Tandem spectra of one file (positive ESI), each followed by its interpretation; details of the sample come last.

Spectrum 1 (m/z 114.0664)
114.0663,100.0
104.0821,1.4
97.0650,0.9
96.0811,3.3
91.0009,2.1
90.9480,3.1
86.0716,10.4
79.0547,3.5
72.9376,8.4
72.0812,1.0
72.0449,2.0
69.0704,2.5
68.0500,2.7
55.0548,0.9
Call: Tentatively Creatinine, CN1CC(=O)NC1=N or a related isomer (C4H7N3O, [M+H]+). Retention 3537 s.

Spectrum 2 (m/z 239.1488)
210.9211,8.4
193.0013,8.5
192.9108,40.2
174.9914,37.1
174.9002,21.3
156.9801,8.3
133.0859,44.7 = C6H13O3+
109.1013,17.7 = C8H13+
95.0856,21.0 = C7H11+
89.0600,100.0 = C4H9O2+
84.9600,16.6
81.0702,19.1 = C6H9+
57.0704,16.2 = C4H9+
56.9655,50.0
Call: Tentatively pentaethylene glycol, OCCOCCOCCOCCOCCO or a related isomer (C10H22O6, [M+H]+). (p = 0.69). Retention 3537 s.
Structure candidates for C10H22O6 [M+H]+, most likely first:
pentaethylene glycol, OCCOCCOCCOCCOCCO (32%)
none of these (68%)

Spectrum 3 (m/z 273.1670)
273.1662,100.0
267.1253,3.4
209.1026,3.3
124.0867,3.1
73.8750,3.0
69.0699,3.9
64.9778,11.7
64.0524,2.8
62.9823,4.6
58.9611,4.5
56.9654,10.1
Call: Fragments with one fitting formula: 124.0867 C6H10N3+, 69.0699 C5H9+. Retention 3538 s.

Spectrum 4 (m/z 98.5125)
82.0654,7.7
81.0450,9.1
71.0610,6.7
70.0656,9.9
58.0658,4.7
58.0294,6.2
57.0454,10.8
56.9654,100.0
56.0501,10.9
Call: Unassigned. Retention 3538 s.

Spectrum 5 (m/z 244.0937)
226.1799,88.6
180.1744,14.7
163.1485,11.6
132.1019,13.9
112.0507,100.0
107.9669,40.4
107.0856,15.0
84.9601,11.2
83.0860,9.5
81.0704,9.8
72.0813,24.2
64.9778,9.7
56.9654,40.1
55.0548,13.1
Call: Best ion formula, uncertain: C12H15NNaO3+. Another ion of the same compound would help confirm this. Some main peaks are unassigned, so the spectrum may be mixed. Retention 3539 s.

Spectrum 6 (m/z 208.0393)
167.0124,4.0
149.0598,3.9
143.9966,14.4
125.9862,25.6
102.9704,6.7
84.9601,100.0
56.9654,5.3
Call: Likely inorganic or metal-containing ion. (p = 0.80). Retention 3542 s.

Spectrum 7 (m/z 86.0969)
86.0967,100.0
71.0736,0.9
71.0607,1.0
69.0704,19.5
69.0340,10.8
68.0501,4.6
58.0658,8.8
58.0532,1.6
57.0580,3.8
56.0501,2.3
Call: Neutral losses: NH3 to 69.0704, C2H4 to 58.0658. Fragments with one fitting formula: 69.0704 C5H9+. Retention 3545 s.

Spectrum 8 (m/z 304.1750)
215.1273,13.9 = C11H19O4+ loss of C3H7NO2
212.2361,3.8
113.0598,100.0 = C6H9O2+ (*CCOC(=O)C(=C)C)
91.0546,19.3 = C7H7+
90.0910,2.7
69.0339,7.9 = C4H5O+ (*C(=O)C(=C)C)
64.9778,3.9
58.0656,7.2
56.9653,3.2
55.0549,3.3
Call: Likely C=C(C)C(=O)OCCOCCOCCOC(=O)C(=C)C (C14H22O6, [M+NH4]+). Likely class: Carboxylic acids and derivatives. (p = 0.74). Retention 3554 s.
Structure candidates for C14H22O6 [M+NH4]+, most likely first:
C=C(C)C(=O)OCCOCCOCCOC(=O)C(=C)C (74%)
none of these (26%)

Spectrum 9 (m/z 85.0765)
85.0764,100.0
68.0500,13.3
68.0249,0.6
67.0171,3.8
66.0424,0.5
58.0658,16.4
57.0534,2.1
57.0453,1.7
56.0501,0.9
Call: Neutral losses: NH3 to 68.0500, HCN to 58.0658, C2H4 to 57.0453. Retention 3556 s.

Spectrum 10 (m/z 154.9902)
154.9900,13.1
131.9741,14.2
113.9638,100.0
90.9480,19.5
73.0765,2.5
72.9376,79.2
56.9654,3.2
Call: Likely inorganic or metal-containing ion. (p = 0.80). Retention 3556 s.

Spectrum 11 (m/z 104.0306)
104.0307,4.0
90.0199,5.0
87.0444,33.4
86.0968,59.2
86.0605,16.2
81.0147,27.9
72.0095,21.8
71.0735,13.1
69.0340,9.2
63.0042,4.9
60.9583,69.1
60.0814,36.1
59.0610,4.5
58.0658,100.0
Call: Unassigned. Retention 3557 s.

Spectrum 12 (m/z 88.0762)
88.0760,100.0 = C4H10NO+ precursor
73.0527,0.6
71.0862,2.3
71.0733,0.6
71.0496,4.3 = C4H7O+ loss of NH3
71.0133,1.5
70.0657,29.3 = C4H8N+ loss of H2O
60.0814,4.0 = C3H10N+ loss of CO
60.0452,2.0 = C2H6NO+ loss of C2H4
58.0658,9.8 = C3H8N+ loss of CH2O
53.0394,2.1 = C4H5+ loss of H2O + NH3
Call: C4H10NO+; most likely C4H9NO as [M+H]+. No structure assigned. (p = 0.82). Retention 3558 s.
Structure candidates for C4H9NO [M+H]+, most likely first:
2-methylazetidin-2-ol, CC1(O)CCN1 (7%)
3-aminobut-3-en-2-ol, C=C(N)C(C)O (5%)
1-imino-2-methylpropan-2-ol, CC(C)(O)C=N (3%)
none of these (85%)

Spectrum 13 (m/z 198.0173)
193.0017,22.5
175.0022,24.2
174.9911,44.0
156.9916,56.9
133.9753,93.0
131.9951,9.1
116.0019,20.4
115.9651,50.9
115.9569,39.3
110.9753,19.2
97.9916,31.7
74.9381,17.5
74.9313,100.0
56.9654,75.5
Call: Probably not a sample metabolite as such: calcium adduct ion, CaC5H11O4Na+. (p = 0.79). Retention 3558 s.

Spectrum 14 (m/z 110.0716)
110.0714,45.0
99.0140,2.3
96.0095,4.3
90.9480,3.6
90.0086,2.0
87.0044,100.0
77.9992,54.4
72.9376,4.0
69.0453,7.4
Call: C5H8N3+; most likely C5H7N3 as [M+H]+. No structure assigned. Some main peaks are unassigned, so the spectrum may be mixed. Retention 3559 s.

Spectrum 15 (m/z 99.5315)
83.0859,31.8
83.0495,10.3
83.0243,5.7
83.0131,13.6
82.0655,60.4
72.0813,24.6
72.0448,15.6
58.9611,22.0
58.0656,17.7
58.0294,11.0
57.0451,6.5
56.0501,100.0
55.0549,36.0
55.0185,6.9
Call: No confident match or formula. Retention 3559 s.

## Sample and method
MS platform: Q Exactive Plus
Run type: blank
Dataset: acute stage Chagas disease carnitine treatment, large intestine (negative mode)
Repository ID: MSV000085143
